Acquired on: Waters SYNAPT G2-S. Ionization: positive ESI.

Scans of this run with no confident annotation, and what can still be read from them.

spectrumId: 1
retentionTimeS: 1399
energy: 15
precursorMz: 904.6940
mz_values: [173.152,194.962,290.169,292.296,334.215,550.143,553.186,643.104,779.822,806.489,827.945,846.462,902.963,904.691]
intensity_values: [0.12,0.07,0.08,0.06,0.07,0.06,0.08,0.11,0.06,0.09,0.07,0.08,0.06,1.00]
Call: No formula scored well. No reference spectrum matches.

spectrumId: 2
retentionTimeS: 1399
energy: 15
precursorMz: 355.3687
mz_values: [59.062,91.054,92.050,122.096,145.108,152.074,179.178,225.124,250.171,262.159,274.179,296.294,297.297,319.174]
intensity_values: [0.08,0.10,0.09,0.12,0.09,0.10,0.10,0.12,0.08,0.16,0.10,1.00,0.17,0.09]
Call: Precursor loses C3H9N to 296.294. By mass alone: 59.062 C2H7N2+. Formula candidates: C22H47N2O+ (score 0.11, explains 37%). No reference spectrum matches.

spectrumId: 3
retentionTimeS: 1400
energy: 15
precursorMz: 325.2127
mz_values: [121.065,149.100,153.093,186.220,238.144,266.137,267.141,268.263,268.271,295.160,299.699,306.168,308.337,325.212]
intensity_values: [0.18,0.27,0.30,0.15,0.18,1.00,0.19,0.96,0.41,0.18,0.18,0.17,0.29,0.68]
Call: Precursor loses C3H9N to 266.137. No formula scored well. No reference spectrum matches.

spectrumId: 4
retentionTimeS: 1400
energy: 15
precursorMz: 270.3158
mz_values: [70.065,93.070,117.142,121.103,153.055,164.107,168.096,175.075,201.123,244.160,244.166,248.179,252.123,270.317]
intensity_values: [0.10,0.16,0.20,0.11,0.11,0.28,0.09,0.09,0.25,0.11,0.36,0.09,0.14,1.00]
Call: By mass alone: 70.065 C4H8N+. Commonly read as 70.065 (proline immonium), though other structures fit. No formula scored well. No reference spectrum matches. The spectrum may be mixed.

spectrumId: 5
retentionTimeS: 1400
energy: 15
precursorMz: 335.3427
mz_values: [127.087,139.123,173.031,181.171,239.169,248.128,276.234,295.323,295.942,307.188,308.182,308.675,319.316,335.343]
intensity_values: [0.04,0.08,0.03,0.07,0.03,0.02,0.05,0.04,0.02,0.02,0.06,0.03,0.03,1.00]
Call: By mass alone: 139.123 C8H15N2+. No formula scored well. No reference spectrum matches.

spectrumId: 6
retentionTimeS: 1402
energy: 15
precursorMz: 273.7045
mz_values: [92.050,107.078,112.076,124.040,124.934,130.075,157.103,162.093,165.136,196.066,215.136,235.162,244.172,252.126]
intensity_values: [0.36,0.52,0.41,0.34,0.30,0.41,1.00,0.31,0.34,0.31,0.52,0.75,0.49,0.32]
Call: No formula scored well. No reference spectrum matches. The spectrum may be mixed.

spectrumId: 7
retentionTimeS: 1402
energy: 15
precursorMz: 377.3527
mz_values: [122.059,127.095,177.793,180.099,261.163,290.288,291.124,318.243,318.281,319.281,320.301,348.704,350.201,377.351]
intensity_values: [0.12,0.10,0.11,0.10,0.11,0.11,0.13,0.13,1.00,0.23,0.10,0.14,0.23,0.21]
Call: Precursor loses C3H9N to 318.281. No formula scored well. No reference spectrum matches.

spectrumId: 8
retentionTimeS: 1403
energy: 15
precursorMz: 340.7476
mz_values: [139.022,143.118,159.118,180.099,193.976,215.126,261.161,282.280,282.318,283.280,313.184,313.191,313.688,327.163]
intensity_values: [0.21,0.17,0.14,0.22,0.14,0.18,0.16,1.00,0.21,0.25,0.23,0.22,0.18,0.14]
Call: No formula scored well. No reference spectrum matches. The spectrum may be mixed.

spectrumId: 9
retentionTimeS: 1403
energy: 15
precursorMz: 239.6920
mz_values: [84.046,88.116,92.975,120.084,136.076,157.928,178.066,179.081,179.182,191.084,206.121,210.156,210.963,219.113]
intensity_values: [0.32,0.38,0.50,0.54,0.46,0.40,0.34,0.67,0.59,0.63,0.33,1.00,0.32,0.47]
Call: No formula scored well. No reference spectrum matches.

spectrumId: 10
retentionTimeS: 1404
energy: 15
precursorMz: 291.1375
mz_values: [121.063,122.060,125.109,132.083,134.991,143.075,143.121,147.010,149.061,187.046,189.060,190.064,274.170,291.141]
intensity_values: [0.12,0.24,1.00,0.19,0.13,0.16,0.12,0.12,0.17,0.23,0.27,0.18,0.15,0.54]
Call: No formula scored well. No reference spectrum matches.

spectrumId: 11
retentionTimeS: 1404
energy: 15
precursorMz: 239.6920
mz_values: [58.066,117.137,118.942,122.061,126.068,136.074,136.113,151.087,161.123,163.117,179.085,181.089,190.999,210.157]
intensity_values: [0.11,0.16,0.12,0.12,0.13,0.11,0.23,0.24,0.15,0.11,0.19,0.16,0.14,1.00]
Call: No formula scored well. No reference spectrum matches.

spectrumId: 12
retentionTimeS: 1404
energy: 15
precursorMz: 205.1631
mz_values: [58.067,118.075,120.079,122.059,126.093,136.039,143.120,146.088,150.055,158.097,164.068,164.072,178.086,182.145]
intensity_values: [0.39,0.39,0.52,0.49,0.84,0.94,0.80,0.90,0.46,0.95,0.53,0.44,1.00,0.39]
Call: Precursor loses C3H9N to 146.088. No formula scored well. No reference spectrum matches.

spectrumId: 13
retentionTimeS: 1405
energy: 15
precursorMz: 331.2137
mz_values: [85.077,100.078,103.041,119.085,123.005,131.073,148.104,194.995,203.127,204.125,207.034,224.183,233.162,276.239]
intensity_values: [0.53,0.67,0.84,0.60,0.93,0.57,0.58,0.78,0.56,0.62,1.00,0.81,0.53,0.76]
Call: By mass alone: 85.077 C4H9N2+. No formula scored well. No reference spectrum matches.

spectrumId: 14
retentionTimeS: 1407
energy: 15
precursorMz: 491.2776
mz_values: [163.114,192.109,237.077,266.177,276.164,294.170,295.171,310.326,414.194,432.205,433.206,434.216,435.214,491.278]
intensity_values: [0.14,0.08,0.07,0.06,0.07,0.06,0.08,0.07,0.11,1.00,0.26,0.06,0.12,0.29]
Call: Precursor loses C4H8 to 435.214, C3H9N to 432.205. No formula scored well. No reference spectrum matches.

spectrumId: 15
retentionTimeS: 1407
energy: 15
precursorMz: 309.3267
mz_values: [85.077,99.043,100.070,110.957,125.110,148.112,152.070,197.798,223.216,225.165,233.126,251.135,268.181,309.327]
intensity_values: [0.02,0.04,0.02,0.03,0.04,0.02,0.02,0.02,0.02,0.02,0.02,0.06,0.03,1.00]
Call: By mass alone: 85.077 C4H9N2+. No formula scored well. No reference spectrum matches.

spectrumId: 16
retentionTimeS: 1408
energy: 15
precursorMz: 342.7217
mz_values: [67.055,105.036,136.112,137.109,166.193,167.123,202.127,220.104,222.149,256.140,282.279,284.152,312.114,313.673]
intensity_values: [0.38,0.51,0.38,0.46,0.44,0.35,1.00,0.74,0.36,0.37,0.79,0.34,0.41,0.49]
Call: By mass alone: 136.112 C9H14N+, 67.055 C5H7+. No formula scored well. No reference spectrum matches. The spectrum may be mixed.

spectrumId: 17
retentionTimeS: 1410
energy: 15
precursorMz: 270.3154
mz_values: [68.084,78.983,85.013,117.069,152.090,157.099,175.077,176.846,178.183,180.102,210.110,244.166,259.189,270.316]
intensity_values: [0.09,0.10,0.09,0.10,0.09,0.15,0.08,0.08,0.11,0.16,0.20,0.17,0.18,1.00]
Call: Best ion formula, uncertain: C18H40N+. The spectrum may be mixed.

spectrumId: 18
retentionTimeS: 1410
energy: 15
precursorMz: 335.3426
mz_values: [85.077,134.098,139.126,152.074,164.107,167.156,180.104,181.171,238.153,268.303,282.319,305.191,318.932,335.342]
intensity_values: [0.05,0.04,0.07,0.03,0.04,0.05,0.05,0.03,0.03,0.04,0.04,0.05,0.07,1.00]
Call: By mass alone: 167.156 C10H19N2+, 85.077 C4H9N2+. No formula scored well. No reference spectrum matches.

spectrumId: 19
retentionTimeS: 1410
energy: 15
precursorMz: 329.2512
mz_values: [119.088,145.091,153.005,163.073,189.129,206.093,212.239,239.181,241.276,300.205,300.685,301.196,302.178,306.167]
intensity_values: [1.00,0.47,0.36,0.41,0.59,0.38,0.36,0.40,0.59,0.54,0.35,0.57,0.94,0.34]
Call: No formula scored well. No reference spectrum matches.

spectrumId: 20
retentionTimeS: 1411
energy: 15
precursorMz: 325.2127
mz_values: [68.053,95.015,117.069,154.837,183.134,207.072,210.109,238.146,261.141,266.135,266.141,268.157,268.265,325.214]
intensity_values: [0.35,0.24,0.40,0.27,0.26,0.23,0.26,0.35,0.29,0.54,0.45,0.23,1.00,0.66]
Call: Precursor loses C3H9N to 266.141. No formula scored well. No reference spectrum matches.

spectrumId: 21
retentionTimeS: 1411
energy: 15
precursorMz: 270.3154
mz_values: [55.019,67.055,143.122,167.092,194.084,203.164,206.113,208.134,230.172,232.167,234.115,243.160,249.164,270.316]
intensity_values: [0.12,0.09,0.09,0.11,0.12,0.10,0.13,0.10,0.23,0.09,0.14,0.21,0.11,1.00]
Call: By mass alone: 67.055 C5H7+, 55.019 C3H3O+. No formula scored well. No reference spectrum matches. The spectrum may be mixed.

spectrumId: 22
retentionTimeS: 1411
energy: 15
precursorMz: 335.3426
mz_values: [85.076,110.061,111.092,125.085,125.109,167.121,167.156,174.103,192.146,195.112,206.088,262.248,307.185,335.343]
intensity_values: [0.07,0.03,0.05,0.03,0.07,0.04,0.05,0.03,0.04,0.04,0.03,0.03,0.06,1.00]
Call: By mass alone: 111.092 C6H11N2+, 110.061 C6H8NO+, 85.076 C4H9N2+. No formula scored well. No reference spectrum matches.

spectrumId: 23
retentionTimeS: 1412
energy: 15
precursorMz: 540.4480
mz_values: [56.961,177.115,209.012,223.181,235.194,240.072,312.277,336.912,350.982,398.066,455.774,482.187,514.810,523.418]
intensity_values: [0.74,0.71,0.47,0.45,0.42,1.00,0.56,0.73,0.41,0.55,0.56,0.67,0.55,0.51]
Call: Precursor loses NH3 to 523.418. No formula scored well. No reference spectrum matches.

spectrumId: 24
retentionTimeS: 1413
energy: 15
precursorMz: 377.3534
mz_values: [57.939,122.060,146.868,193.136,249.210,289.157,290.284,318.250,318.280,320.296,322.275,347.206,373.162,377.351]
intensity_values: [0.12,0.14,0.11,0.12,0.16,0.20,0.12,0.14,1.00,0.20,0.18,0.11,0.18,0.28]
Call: Precursor loses C3H9N to 318.280. No formula scored well. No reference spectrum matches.

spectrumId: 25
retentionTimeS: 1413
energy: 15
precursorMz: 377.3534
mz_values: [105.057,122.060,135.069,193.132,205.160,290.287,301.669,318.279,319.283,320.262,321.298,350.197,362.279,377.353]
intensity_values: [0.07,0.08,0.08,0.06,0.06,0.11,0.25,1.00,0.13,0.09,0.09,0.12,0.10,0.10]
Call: Precursor loses C3H9N to 318.279. No formula scored well. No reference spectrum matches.

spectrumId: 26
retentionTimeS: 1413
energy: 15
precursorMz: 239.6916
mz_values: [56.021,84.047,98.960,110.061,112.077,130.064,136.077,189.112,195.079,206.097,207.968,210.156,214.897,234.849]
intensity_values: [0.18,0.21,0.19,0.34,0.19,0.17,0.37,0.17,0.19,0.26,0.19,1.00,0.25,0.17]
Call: No formula scored well. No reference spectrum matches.

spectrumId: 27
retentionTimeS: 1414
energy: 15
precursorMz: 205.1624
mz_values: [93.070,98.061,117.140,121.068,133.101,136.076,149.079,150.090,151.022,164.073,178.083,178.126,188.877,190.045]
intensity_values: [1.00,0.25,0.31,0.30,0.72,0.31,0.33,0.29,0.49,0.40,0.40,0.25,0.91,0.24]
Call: No formula scored well. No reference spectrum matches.

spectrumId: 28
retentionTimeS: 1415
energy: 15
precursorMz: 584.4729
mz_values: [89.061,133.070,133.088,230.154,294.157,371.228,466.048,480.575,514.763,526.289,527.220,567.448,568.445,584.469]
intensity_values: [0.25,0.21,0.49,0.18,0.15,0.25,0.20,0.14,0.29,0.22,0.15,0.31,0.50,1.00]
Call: Best ion formula, uncertain: C30H66NO9+. The call may need more than this one scan.

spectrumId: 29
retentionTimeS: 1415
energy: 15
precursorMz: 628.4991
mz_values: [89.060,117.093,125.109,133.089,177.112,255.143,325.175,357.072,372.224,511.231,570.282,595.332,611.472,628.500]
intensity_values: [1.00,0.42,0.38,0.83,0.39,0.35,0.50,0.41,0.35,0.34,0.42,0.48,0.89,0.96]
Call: Best ion formula, uncertain: C32H70NO10+.
